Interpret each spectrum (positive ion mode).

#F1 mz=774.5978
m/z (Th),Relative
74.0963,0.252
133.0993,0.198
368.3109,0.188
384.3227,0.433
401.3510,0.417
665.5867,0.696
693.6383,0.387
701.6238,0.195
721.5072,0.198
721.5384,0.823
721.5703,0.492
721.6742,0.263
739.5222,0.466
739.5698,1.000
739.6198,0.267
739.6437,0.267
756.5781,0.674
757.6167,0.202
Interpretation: Small ions: 74.0963 C4H12N+. RT = 584 s

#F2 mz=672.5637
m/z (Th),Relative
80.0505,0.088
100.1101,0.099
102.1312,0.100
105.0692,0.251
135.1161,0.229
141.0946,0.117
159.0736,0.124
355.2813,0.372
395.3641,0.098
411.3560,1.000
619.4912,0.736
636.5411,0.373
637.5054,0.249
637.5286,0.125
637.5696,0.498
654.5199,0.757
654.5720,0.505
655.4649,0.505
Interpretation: Precursor loses H2O + NH3 to 637.5286, 2 H2O to 636.5411. Small ions: 80.0505 C5H6N+. RT = 604 s

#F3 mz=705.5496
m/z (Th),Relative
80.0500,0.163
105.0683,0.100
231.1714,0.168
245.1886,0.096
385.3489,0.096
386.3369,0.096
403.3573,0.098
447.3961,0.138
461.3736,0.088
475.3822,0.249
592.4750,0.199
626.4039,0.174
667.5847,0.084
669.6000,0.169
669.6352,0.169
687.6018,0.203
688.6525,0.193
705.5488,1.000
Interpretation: Small ions: 80.0500 C5H6N+. RT = 584 s

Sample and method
Source given for the study: unidentified soil organisms
Mass spectrometer: TripleTOF 5600
Study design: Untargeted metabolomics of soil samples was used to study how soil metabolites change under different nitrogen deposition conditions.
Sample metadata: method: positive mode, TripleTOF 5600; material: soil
Study: Nitrogen deposition soil samples
Keywords: untargeted soil metabolomics
